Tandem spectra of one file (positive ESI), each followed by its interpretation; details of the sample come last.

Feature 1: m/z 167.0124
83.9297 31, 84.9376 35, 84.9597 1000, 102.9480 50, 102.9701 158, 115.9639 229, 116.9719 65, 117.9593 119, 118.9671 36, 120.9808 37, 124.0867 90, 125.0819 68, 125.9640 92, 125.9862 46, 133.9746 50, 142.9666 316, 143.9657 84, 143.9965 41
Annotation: Likely inorganic or metal-containing ion. RT = 6.6 min

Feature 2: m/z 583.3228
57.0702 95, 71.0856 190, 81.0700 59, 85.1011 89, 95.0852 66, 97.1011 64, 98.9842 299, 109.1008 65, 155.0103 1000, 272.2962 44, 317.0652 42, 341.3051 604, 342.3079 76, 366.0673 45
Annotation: Probably LPI 18:0, C27H53O12P, as [M+H-H2O]+. RT = 6.6 min.
Peaks:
- 57.0702 C4H9+
- 71.0856 C5H11+
- 81.0700 C6H9+
- 85.1011 C6H13+
- 95.0852 C7H11+
- 97.1011 C7H13+
- 98.9842 H4O4P+
- 109.1008 C8H13+
- 155.0103 C3H8O5P+
- 341.3051 C21H41O3+

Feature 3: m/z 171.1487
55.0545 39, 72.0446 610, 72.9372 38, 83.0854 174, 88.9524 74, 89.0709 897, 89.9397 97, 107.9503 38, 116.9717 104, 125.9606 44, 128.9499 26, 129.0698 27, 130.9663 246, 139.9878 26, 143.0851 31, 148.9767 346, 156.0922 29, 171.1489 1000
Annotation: Tentatively 3-Cyclohexyl-1,1-dimethylurea, CN(C)C(=O)NC1CCCCC1 (C9H18N2O, [M+H]+). RT = 6.7 min.
Possible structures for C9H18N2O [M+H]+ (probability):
- 3-Cyclohexyl-1,1-dimethylurea, CN(C)C(=O)NC1CCCCC1, p=0.58
- other, p=0.42
Peaks:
- 55.0545 C4H7+ (C5H12N2O lost)
- 72.0446 C3H6NO+ (C6H13N lost)
- 83.0854 C6H11+ (C3H8N2O lost)
- 89.0709 C3H9N2O+ (C6H10 lost)
- 171.1489 C9H19N2O+ (precursor)

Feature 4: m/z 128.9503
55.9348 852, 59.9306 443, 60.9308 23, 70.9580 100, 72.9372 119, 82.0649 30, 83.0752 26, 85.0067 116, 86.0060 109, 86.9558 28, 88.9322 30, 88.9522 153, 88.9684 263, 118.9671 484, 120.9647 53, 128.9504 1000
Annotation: Likely inorganic or metal-containing ion. RT = 6.7 min

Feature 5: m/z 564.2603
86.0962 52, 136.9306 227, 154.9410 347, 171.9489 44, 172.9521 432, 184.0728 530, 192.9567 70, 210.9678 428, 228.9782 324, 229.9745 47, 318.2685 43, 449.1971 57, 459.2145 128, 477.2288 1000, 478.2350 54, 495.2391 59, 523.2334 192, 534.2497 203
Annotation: Mass differences fit CH2O to 534.2497. Low-mass fragments fit 86.0962 C5H12N+. RT = 6.7 min

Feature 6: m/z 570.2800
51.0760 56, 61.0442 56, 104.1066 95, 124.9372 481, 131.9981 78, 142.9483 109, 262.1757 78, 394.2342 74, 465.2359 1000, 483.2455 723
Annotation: Best ion formula, uncertain: C28H45NO9P+. A better scan would help confirm this. RT = 6.7 min

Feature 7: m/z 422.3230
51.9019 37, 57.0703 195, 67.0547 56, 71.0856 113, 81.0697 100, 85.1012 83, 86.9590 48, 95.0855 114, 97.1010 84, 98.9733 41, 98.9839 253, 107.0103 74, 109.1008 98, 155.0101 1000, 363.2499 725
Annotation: Composition C23H45NNaO4+; not identified further. Likely class: Fatty Acyls. RT = 6.7 min.
Peaks:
- 57.0703 C4H9+
- 67.0547 C5H7+
- 71.0856 C5H11+
- 81.0697 C6H9+
- 85.1012 C6H13+
- 95.0855 C7H11+
- 97.1010 C7H13+
- 107.0103 C4H4NaO2+
- 109.1008 C8H13+
- 363.2499 C20H36NaO4+ (C3H9N lost)

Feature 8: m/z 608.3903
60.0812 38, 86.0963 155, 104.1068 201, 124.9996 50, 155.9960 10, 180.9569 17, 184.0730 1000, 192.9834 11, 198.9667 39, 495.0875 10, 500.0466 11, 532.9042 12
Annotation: A weak lead: PC 22:1;O, C30H58NO9P, [M+H]+. RT = 6.7 min.
Peaks:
- 86.0963 C5H12N+
- 104.1068 C5H14NO+
- 124.9996 C2H6O4P+
- 184.0730 C5H15NO4P+

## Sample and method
Organism: Mus musculus
MS platform: Q Exactive
Preparation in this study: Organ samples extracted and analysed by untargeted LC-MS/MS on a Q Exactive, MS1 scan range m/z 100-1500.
Material: lung
Sex: female
Title: ABX 3D Mouse Plates 22-28
Accession: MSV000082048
